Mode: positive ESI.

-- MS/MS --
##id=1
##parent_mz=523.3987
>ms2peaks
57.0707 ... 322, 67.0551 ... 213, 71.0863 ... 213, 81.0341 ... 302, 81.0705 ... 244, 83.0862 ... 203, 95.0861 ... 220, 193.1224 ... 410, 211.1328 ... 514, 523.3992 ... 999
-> Tentative composition C31H55O6+. Collision energy 27.5.
Peak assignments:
57.0707 = C4H9+
67.0551 = C5H7+
71.0863 = C5H11+
81.0341 = C5H5O+
81.0705 = C6H9+
83.0862 = C6H11+
95.0861 = C7H11+
193.1224 = C12H17O2+
211.1328 = C12H19O3+
523.3992 = precursor

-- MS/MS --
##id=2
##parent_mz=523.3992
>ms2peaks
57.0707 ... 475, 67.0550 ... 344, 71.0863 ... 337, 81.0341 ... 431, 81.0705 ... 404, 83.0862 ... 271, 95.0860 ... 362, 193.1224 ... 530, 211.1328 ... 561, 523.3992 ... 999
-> Tentative composition C31H55O6+. Collision energy 27.5.
Peak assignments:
57.0707 = C4H9+
67.0550 = C5H7+
71.0863 = C5H11+
81.0341 = C5H5O+
81.0705 = C6H9+
83.0862 = C6H11+
95.0860 = C7H11+
193.1224 = C12H17O2+
211.1328 = C12H19O3+
523.3992 = precursor

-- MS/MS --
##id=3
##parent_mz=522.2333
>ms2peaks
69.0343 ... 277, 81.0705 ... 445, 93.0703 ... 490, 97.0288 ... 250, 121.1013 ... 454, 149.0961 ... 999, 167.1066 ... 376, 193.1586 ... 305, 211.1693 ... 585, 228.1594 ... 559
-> Tentative composition C26H36NO10+. Collision energy 27.5.
Peak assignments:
69.0343 = C4H5O+
81.0705 = C6H9+
93.0703 = C7H9+
97.0288 = C5H5O2+
121.1013 = C9H13+
149.0961 = C10H13O+
167.1066 = C10H15O2+
193.1586 = C13H21O+
211.1693 = C13H23O2+
228.1594 = C12H22NO3+

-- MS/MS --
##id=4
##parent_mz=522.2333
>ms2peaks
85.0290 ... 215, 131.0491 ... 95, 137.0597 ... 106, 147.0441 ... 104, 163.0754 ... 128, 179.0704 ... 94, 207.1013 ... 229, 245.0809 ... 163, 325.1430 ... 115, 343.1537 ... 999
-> Likely formula C26H32O10 ([M+NH4]+, ion C26H36NO10+). Collision energy 27.5.
Peak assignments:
85.0290 = C4H5O2+
131.0491 = C9H7O+
137.0597 = C8H9O2+
147.0441 = C9H7O2+
163.0754 = C10H11O2+
179.0704 = C10H11O3+
207.1013 = C12H15O3+
245.0809 = C14H13O4+
325.1430 = C20H21O4+
343.1537 = C20H23O5+

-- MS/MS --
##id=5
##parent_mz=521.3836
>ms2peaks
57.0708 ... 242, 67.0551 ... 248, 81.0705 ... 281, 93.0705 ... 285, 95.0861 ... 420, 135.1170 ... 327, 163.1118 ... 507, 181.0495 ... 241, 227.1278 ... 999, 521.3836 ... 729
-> Tentative composition C31H53O6+. Collision energy 27.5.
Peak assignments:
57.0708 = C4H9+
67.0551 = C5H7+
81.0705 = C6H9+
93.0705 = C7H9+
95.0861 = C7H11+
135.1170 = C10H15+
163.1118 = C11H15O+
181.0495 = C9H9O4+
227.1278 = C12H19O4+
521.3836 = precursor

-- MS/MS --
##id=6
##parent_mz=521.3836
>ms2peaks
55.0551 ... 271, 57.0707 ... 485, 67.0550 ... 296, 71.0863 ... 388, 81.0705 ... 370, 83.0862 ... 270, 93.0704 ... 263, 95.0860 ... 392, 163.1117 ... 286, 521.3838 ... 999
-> By mass alone: 163.1117 C11H15O+, 95.0860 C7H11+, 93.0704 C7H9+. No formula scored well. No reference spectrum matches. Collision energy 27.5.

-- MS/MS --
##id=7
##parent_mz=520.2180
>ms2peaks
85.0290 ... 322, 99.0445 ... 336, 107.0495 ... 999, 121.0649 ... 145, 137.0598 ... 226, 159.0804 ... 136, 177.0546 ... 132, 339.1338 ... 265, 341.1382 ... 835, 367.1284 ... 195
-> Tentative composition C26H34NO10+. Collision energy 27.5.
Peak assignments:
85.0290 = C4H5O2+
99.0445 = C5H7O2+
107.0495 = C7H7O+
121.0649 = C8H9O+
137.0598 = C8H9O2+
159.0804 = C11H11O+
177.0546 = C10H9O3+
341.1382 = C20H21O5+

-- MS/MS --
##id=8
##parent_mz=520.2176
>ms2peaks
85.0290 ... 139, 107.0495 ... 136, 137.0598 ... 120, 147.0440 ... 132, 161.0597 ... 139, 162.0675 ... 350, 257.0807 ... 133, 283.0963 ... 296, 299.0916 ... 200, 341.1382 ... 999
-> Tentative composition C26H34NO10+. Collision energy 27.5.
Peak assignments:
85.0290 = C4H5O2+
107.0495 = C7H7O+
137.0598 = C8H9O2+
147.0440 = C9H7O2+
161.0597 = C10H9O2+
162.0675 = C10H10O2+•
257.0807 = C15H13O4+
283.0963 = C17H15O4+
299.0916 = C17H15O5+
341.1382 = C20H21O5+

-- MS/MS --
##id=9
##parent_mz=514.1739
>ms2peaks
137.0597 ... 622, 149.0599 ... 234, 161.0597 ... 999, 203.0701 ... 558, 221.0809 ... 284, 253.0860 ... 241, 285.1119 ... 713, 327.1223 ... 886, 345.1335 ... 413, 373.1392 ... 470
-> No formula scored well. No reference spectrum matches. Collision energy 27.5.

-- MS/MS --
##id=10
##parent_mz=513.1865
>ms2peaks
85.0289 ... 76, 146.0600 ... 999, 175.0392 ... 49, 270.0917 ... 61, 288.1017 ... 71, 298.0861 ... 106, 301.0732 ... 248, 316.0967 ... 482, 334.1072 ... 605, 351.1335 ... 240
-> Tentative composition C26H29N2O9+. Collision energy 27.5.
Peak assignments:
85.0289 = C4H5O2+
146.0600 = C9H8NO+
175.0392 = C10H7O3+
270.0917 = C19H12NO+
288.1017 = C19H14NO2+
301.0732 = C19H11NO3+•
316.0967 = C20H14NO3+
334.1072 = C20H16NO4+
351.1335 = C20H19N2O4+

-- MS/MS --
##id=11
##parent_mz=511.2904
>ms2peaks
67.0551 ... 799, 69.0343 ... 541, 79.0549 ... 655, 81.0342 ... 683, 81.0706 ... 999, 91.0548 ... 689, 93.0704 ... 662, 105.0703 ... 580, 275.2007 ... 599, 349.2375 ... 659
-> Tentative composition C27H43O9+. Collision energy 27.5.
Peak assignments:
67.0551 = C5H7+
69.0343 = C4H5O+
79.0549 = C6H7+
81.0342 = C5H5O+
81.0706 = C6H9+
91.0548 = C7H7+
93.0704 = C7H9+
105.0703 = C8H9+
275.2007 = C18H27O2+
349.2375 = C21H33O4+

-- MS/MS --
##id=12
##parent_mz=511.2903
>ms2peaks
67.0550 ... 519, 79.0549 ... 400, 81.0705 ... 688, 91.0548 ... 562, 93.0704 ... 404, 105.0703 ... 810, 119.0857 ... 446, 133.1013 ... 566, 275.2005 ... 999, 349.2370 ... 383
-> Tentative composition C27H43O9+. Collision energy 27.5.
Peak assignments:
67.0550 = C5H7+
79.0549 = C6H7+
81.0705 = C6H9+
91.0548 = C7H7+
93.0704 = C7H9+
105.0703 = C8H9+
119.0857 = C9H11+
133.1013 = C10H13+
275.2005 = C18H27O2+
349.2370 = C21H33O4+

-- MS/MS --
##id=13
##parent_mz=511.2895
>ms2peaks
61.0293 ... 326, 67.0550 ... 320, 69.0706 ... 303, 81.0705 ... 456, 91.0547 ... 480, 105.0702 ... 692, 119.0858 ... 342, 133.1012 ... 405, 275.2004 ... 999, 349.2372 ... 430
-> Tentative composition C27H43O9+. Collision energy 27.5.
Peak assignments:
61.0293 = C2H5O2+
67.0550 = C5H7+
69.0706 = C5H9+
81.0705 = C6H9+
91.0547 = C7H7+
105.0702 = C8H9+
119.0858 = C9H11+
133.1012 = C10H13+
275.2004 = C18H27O2+
349.2372 = C21H33O4+

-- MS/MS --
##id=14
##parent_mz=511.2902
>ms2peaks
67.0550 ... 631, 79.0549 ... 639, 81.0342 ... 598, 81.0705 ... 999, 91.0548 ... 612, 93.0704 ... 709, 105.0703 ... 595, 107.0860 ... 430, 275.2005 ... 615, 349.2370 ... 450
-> Tentative composition C27H43O9+. Collision energy 27.5.
Peak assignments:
67.0550 = C5H7+
79.0549 = C6H7+
81.0342 = C5H5O+
81.0705 = C6H9+
91.0548 = C7H7+
93.0704 = C7H9+
105.0703 = C8H9+
107.0860 = C8H11+
275.2005 = C18H27O2+
349.2370 = C21H33O4+

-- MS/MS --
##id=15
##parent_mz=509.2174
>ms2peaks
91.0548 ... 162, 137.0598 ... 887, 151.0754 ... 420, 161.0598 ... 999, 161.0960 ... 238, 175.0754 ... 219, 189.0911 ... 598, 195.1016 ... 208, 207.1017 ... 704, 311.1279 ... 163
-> Likely formula C29H32O8 ([M+H]+, ion C29H33O8+). Collision energy 27.5.
Peak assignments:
91.0548 = C7H7+
137.0598 = C8H9O2+
151.0754 = C9H11O2+
161.0598 = C10H9O2+
161.0960 = C11H13O+
175.0754 = C11H11O2+
189.0911 = C12H13O2+
195.1016 = C11H15O3+
207.1017 = C12H15O3+
311.1279 = C19H19O4+

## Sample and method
Organism listed for the study: Carya illinoinensis
Acquired on: Q Exactive
Dataset: Reference metabolome of Carya illinoinensis, several tissues, redundant spectra removed
